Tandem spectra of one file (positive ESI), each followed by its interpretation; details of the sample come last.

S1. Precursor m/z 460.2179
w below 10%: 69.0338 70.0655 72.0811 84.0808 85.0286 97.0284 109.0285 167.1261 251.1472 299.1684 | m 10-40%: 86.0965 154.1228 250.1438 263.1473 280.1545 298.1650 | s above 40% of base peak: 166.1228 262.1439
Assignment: Ion formula probably C21H34NO10+. Eluted at 157 s.
Ranked candidates for C21H35NO11 [M+H-H2O]+: O=C1CC2(CCCCC2)CN1CC1(O)OC(CO)C(OC2OC(CO)C(O)C(O)C2O)C1O: 0.13 | none of these: 0.87
Annotated peaks: m/z 70.0655 C4H8N+ | m/z 72.0811 C4H10N+ | m/z 85.0286 C4H5O2+ | m/z 86.0965 C5H12N+ | m/z 97.0284 C5H5O2+ | m/z 109.0285 C6H5O2+ | m/z 154.1228 C9H16NO+ | m/z 166.1228 C10H16NO+ | m/z 250.1438 C14H20NO3+ | m/z 262.1439 C15H20NO3+ | m/z 280.1545 C15H22NO4+ | m/z 298.1650 C15H24NO5+

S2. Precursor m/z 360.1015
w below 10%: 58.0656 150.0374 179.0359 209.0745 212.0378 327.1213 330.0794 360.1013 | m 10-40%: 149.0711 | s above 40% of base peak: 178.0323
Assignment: [M+H]+ of C17H17N3O4S, probably Omeprazole sulfide 5-carboxylic acid, COc1ccc2nc(SCc3ncc(C(=O)O)c(OC)c3C)[nH]c2c1. Likely class: Benzimidazoles. A better scan would help confirm this. Eluted at 158 s.
Ranked candidates for C17H17N3O4S [M+H]+: Omeprazole sulfide 5-carboxylic acid, COc1ccc2nc(SCc3ncc(C(=O)O)c(OC)c3C)[nH]c2c1: 0.87 | none of these: 0.13
Annotated peaks: m/z 58.0656 C3H8N+ | m/z 149.0711 C8H9N2O+ (piece *c1nc2ccc(OC)cc2[nH]1) | m/z 150.0374 C8H8NS+ | m/z 178.0323 C9H8NOS+ | m/z 212.0378 C9H10NO3S+ (piece *SCc1ncc(C(=O)O)c(OC)c1C) | m/z 360.1013 C17H18N3O4S+ (precursor)

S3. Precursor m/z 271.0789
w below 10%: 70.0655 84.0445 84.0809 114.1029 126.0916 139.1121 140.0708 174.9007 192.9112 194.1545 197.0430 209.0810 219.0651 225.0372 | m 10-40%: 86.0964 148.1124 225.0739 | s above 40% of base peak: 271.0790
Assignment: Neutral losses: CH2O2 to 225.0739, C2H6O to 225.0372. By mass alone: 140.0708 C7H10NO2+, 114.1029 C5H12N3+, 84.0809 C5H10N+, 84.0445 C4H6NO+, 70.0655 C4H8N+. Commonly read as 84.0809 (lysine or pipecolate immonium), 84.0445 (glutamate or glutamine fragment), 70.0655 (proline immonium), though other structures fit. Eluted at 160 s.

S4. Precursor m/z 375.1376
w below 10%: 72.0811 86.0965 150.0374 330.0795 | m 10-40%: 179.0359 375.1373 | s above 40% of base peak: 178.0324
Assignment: Likely formula C19H22N2O4S ([M+H]+, ion C19H23N2O4S+). Eluted at 161 s.
Ranked candidates for C19H22N2O4S [M+H]+: CN(C)CCN1C(=O)C(O)C(c2ccc(O)c(O)c2)Sc2ccccc21 (in silico): 0.13 | CN(C)CCN1C(=O)C(O)C(c2ccc(O)cc2O)Sc2ccccc21 (in silico): 0.03 | CC(=O)OC1C(=O)N(CCN(C)C)c2ccccc2SC1c1ccco1 (in silico): 0.03 | none of these: 0.81
Annotated peaks: m/z 72.0811 C4H10N+ | m/z 150.0374 C8H8NS+ | m/z 178.0324 C9H8NOS+ | m/z 375.1373 C19H23N2O4S+ (precursor)

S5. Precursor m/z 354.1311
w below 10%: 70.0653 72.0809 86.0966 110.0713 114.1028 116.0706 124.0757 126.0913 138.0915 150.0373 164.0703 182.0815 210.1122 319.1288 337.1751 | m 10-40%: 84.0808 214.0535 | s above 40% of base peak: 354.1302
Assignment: Likely formula C18H21NO5 ([M+Na]+, ion C18H21NNaO5+). Another ion of the same compound would help confirm this. Eluted at 163 s.
Annotated peaks: m/z 70.0653 C4H8N+ | m/z 72.0809 C4H10N+ | m/z 84.0808 C5H10N+ | m/z 86.0966 C5H12N+ | m/z 116.0706 C5H10NO2+ | m/z 124.0757 C7H10NO+ | m/z 126.0913 C7H12NO+ | m/z 138.0915 C8H12NO+ | m/z 164.0703 C9H10NO2+ | m/z 182.0815 C9H12NO3+ | m/z 210.1122 C11H16NO3+ | m/z 354.1302 C18H21NNaO5+ (precursor)

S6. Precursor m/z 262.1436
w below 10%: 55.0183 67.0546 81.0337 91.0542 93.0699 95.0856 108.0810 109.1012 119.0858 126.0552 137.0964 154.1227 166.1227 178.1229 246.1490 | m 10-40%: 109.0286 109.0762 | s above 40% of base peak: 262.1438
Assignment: Likely formula C15H19NO3 ([M+H]+, ion C15H20NO3+). Eluted at 163 s.
Annotated peaks: m/z 55.0183 C3H3O+ | m/z 67.0546 C5H7+ | m/z 81.0337 C5H5O+ | m/z 91.0542 C7H7+ | m/z 93.0699 C7H9+ | m/z 95.0856 C7H11+ | m/z 108.0810 C7H10N+ | m/z 109.0286 C6H5O2+ | m/z 109.1012 C8H13+ | m/z 119.0858 C9H11+ | m/z 126.0552 C6H8NO2+ | m/z 137.0964 C9H13O+ | m/z 154.1227 C9H16NO+ | m/z 166.1227 C10H16NO+ | m/z 178.1229 C11H16NO+ | m/z 262.1438 C15H20NO3+ (precursor)

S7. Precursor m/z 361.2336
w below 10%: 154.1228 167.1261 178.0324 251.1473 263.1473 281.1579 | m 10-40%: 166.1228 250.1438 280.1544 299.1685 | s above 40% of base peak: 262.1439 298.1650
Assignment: Ion formula probably C17H33N2O6+. Eluted at 164 s.
Annotated peaks: m/z 154.1228 C9H16NO+ | m/z 166.1228 C10H16NO+ | m/z 250.1438 C14H20NO3+ | m/z 262.1439 C15H20NO3+ | m/z 280.1544 C15H22NO4+ | m/z 298.1650 C15H24NO5+

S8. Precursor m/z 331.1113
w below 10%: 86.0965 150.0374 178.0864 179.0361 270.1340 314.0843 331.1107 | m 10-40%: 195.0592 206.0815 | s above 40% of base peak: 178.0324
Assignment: [M+H]+ of C17H18N2O3S, probably NCCN1C(=O)C(O)C(c2ccc(O)cc2)Sc2ccccc21. Likely class: Benzothiazepines. Eluted at 165 s.
Ranked candidates for C17H18N2O3S [M+H]+: NCCN1C(=O)C(O)C(c2ccc(O)cc2)Sc2ccccc21: 0.73 | none of these: 0.27
Annotated peaks: m/z 150.0374 C8H8NS+ | m/z 178.0324 C9H8NOS+ | m/z 178.0864 C10H12NO2+ | m/z 195.0592 C9H11N2OS+ | m/z 206.0815 C11H12NO3+ | m/z 331.1107 C17H19N2O3S+ (precursor)

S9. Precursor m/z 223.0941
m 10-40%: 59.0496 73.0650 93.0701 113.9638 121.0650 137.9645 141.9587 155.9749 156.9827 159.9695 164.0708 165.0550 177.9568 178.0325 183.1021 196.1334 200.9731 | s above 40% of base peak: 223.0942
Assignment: Likely inorganic or metal-containing ion. Eluted at 167 s.

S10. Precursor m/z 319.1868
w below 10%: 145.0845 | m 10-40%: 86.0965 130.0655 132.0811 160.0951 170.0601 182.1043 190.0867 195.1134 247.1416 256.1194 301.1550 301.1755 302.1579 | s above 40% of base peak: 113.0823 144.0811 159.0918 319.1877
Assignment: Neutral losses: H2O to 301.1755. By mass alone: 113.0823 C4H9N4+, 86.0965 C5H12N+. Eluted at 167 s.

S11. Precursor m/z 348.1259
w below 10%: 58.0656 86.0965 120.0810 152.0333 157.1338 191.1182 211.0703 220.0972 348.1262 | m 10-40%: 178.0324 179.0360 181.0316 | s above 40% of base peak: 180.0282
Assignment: By mass alone: 120.0810 C8H10N+, 86.0965 C5H12N+, 58.0656 C3H8N+. Eluted at 168 s.

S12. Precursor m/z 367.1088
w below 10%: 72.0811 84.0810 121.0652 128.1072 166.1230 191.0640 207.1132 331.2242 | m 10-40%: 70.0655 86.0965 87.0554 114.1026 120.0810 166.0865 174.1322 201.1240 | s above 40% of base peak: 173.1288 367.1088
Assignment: Tentative formulas, best first: C18H20N2NaO3S+, score 0.14. By mass alone: 166.1230 C10H16NO+, 166.0865 C9H12NO2+, 128.1072 C7H14NO+, 121.0652 C8H9O+, 120.0810 C8H10N+, 114.1026 C5H12N3+, 87.0554 C3H7N2O+, 86.0965 C5H12N+, 84.0810 C5H10N+, 72.0811 C4H10N+, 70.0655 C4H8N+. Commonly read as 120.0810 (phenylalanine immonium), 86.0965 (leucine or isoleucine immonium), though other structures fit. Eluted at 169 s.

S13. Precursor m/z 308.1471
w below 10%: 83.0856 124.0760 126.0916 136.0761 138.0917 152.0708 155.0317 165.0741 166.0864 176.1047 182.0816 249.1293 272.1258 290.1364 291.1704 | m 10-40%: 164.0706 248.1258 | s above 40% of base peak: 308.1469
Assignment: Ion formula probably C14H23NNaO5+. Eluted at 172 s.
Annotated peaks: m/z 83.0856 C6H11+ | m/z 124.0760 C7H10NO+ | m/z 126.0916 C7H12NO+ | m/z 136.0761 C8H10NO+ | m/z 138.0917 C8H12NO+ | m/z 152.0708 C8H10NO2+ | m/z 155.0317 C5H8NaO4+ | m/z 164.0706 C9H10NO2+ | m/z 166.0864 C9H12NO2+ | m/z 176.1047 C9H15NNaO+ | m/z 182.0816 C9H12NO3+ | m/z 248.1258 C12H19NNaO3+ | m/z 290.1364 C14H21NNaO4+ | m/z 308.1469 C14H23NNaO5+ (precursor)

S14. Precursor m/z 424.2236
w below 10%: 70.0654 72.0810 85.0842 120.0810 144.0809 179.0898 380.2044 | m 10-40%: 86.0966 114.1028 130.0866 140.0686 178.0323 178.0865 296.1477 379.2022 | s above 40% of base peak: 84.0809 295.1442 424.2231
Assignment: Tentative formulas, best first: C24H30N3O4+, score 0.70. If right, neutral C24H29N3O4, [M+H]+. If C24H30N3O4+: fragment formulas: 379.2022 C23H27N2O3+, 295.1442 C18H19N2O2+, 178.0865 C10H12NO2+, 144.0809 C10H10N+, 130.0866 C6H12NO2+, 120.0810 C8H10N+, 114.1028 C5H12N3+, 86.0966 C5H12N+, 84.0809 C5H10N+, 72.0810 C4H10N+, 70.0654 C4H8N+. Neutral losses: CH3NO to 379.2022. Eluted at 172 s.

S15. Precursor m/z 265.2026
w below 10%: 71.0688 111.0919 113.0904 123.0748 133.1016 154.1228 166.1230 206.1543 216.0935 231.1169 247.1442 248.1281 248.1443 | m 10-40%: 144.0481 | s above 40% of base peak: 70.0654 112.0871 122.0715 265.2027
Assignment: Tentative formulas, best first: C14H25N4O+, score 0.82. If right, neutral C14H24N4O, [M+H]+. If C14H25N4O+: assigned ions: 206.1543 C13H20NO+, 166.1230 C10H16NO+, 154.1228 C9H16NO+, 133.1016 C10H13+, 122.0715 C6H8N3+, 112.0871 C5H10N3+, 111.0919 C6H11N2+, 70.0654 C4H8N+. Eluted at 173 s.

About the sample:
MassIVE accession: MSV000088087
